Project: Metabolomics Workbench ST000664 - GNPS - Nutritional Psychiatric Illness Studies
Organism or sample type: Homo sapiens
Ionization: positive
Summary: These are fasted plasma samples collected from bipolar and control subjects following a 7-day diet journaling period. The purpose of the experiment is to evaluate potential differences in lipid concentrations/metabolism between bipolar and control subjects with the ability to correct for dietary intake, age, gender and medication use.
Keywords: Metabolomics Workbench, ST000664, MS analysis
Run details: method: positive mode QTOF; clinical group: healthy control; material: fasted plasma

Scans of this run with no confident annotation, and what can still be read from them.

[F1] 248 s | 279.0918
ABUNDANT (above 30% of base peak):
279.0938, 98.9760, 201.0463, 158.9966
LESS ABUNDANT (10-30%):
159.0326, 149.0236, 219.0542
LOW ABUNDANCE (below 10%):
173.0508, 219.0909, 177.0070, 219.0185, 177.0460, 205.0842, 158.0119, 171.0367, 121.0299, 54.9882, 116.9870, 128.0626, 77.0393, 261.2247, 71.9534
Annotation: Likely metal adduct ion.

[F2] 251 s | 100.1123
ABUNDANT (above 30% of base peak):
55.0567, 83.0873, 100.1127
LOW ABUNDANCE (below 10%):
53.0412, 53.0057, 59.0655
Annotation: Mass differences fit NH3 to 83.0873. Composition C6H14N+; not identified further.

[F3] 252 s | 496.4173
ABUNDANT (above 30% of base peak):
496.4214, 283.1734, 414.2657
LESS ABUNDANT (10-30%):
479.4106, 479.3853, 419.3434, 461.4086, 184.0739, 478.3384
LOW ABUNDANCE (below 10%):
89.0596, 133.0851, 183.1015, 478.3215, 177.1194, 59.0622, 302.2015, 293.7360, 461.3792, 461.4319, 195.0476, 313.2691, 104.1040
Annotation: Tentative composition C26H58NO7+. This scan alone may not settle the call.

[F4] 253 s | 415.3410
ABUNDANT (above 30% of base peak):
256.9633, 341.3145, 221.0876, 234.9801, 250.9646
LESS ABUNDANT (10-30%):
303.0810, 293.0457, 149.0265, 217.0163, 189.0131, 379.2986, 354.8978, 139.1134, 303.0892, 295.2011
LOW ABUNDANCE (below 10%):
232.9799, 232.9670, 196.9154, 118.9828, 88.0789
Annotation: Composition C24H47O5+; not identified further. This scan alone may not settle the call.

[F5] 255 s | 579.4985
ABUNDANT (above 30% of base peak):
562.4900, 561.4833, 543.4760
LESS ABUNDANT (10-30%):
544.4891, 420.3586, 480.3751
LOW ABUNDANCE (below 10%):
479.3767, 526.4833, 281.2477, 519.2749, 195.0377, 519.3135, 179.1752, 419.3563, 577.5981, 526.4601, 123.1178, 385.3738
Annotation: Tentative composition C36H67O5+. This scan alone may not settle the call.

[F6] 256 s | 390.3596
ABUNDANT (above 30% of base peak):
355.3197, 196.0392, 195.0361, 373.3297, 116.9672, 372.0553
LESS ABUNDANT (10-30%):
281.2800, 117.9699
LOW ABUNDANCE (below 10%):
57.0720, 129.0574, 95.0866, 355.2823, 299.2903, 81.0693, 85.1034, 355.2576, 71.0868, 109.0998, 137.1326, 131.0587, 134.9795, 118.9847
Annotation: A weak lead: MG 19:0, C22H44O4, [M+NH4]+.

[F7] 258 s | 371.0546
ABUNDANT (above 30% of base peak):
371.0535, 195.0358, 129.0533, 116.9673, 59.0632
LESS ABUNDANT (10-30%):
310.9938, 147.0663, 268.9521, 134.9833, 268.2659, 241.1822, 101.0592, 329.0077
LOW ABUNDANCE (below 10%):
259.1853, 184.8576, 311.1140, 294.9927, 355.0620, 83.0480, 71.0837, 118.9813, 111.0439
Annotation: Mass differences fit C3H6 to 329.0077. Tentative composition C22H11O6+. May be an in-source fragment.

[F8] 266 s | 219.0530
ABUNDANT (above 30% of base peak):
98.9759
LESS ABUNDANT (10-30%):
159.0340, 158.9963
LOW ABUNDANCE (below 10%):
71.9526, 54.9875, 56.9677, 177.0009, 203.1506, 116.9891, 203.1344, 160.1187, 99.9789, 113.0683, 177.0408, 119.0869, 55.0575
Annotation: Likely metal adduct ion.

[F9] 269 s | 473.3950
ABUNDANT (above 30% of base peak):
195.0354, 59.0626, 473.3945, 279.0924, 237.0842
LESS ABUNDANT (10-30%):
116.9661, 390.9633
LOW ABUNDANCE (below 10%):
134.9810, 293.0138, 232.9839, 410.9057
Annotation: Composition C26H53N2O5+; not identified further. This ion alone may not settle the call. Some main peaks are unassigned, so the spectrum may be mixed.

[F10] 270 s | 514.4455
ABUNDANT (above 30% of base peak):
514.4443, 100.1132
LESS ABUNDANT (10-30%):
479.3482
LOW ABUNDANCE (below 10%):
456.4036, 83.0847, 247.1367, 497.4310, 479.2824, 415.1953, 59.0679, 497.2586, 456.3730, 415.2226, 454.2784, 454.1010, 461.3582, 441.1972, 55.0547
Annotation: Low-mass fragments fit 100.1132 C6H14N+, 83.0847 C6H11+. Ranked ion formulas (unconfirmed): C30H60NO5+ (44% of fragment height). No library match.

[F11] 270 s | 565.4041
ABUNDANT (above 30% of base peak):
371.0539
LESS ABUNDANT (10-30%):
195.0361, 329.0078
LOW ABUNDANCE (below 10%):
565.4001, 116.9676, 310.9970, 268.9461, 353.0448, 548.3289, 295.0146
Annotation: Tentative composition C40H53O2+. This scan alone may not settle the call. Some main peaks are unassigned, so the spectrum may be mixed.

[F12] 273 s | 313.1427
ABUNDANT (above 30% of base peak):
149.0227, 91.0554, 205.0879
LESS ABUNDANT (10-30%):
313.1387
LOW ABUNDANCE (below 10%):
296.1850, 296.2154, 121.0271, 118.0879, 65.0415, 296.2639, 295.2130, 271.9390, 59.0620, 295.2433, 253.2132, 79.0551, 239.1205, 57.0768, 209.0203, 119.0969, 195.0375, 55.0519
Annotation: Likely Benzyl butyl phthalate, CCCCOC(=O)c1ccccc1C(=O)OCc1ccccc1 or a close isomer (C19H20O4, [M+H]+). Class: Benzene and substituted derivatives. This scan alone may not settle the call.
Ranked candidates for C19H20O4 [M+H]+: Benzyl butyl phthalate, CCCCOC(=O)c1ccccc1C(=O)OCc1ccccc1: 0.79 | other: 0.21

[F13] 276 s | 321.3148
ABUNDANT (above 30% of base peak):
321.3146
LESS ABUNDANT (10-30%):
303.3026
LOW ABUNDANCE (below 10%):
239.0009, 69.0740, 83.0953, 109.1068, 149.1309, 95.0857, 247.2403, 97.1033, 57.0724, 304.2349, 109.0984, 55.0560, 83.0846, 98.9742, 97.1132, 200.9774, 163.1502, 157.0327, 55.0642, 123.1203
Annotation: Composition C22H41O+; not identified further. This scan alone may not settle the call.

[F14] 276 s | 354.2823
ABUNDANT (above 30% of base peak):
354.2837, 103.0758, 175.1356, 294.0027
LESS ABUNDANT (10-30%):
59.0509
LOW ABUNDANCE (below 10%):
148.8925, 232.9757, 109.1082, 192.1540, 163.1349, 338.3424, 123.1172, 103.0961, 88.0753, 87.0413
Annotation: Tentative composition C17H40NO6+.

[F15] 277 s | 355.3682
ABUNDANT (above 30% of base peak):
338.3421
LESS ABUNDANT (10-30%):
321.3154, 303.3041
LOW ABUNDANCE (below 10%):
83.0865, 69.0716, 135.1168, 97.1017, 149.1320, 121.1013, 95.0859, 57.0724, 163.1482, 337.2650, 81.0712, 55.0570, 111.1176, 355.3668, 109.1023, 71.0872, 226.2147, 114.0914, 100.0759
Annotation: Mass differences fit NH3 to 338.3421. Tentative composition C22H47N2O+.

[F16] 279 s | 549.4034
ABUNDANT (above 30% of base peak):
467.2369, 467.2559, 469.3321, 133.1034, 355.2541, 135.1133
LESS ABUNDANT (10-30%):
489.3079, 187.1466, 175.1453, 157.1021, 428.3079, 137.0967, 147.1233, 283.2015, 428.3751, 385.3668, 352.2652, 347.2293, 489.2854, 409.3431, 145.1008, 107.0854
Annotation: Low-mass fragments fit 157.1021 C12H13+, 107.0854 C8H11+. No formula scored well. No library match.

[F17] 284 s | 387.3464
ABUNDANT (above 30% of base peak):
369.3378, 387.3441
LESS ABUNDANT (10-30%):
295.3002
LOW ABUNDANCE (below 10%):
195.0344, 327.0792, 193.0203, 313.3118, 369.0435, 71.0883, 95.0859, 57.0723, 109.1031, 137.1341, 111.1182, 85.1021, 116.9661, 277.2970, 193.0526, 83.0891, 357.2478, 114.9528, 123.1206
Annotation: Mass differences fit H2O to 369.3378. A weak lead: MG 20:0, C23H46O4, [M+H]+. This scan alone may not settle the call.

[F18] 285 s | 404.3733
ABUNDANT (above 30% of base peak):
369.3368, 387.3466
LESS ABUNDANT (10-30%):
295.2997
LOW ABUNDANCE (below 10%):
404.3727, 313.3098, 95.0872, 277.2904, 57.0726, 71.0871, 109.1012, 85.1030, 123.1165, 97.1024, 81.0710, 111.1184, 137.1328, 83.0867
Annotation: Mass differences fit NH3 to 387.3466, H2O + NH3 to 369.3368. A weak lead: MG 20:0, C23H46O4, [M+NH4]+.

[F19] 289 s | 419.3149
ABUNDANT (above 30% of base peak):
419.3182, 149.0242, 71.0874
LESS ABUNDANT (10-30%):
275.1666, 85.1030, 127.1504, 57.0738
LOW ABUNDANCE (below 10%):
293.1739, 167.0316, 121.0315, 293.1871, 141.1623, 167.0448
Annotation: Likely formula C26H42O4 ([M+H]+, ion C26H43O4+). Class: Benzene and substituted derivatives. This scan alone may not settle the call.
Ranked candidates for C26H42O4 [M+H]+: Diisononyl phthalate, CC(C)CCCCCCOC(=O)c1ccccc1C(=O)OCCCCCCC(C)C: 0.10 | Bis(3,5,5-trimethylhexyl) phthalate, CC(CCOC(=O)c1ccccc1C(=O)OCCC(C)CC(C)(C)C)CC(C)(C)C: 0.10 | Dinonyl phthalate, CCCCCCCCCOC(=O)c1ccccc1C(=O)OCCCCCCCCC: 0.06 | other: 0.74

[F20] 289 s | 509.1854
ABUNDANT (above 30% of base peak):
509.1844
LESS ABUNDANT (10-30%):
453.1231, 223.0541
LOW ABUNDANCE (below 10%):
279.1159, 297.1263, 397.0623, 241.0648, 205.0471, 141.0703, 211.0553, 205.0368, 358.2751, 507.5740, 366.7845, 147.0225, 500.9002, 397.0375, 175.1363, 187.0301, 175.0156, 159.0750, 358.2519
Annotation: Likely metal adduct ion.

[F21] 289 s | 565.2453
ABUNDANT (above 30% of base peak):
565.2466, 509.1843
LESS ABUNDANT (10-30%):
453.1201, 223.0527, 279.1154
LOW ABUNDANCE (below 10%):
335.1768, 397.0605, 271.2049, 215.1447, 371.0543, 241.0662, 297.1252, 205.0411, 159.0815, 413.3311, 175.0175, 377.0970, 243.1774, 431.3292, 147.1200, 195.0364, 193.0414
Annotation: Mass differences fit C4H8 to 509.1843. Tentative composition C29H43O7P2+.

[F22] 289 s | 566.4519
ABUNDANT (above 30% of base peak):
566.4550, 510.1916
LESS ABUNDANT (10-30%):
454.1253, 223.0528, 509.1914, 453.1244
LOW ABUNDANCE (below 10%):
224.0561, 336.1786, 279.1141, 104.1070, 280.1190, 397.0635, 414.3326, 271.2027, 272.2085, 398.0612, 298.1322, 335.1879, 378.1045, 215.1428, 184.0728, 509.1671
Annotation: Tentative composition C30H65NO6P+.
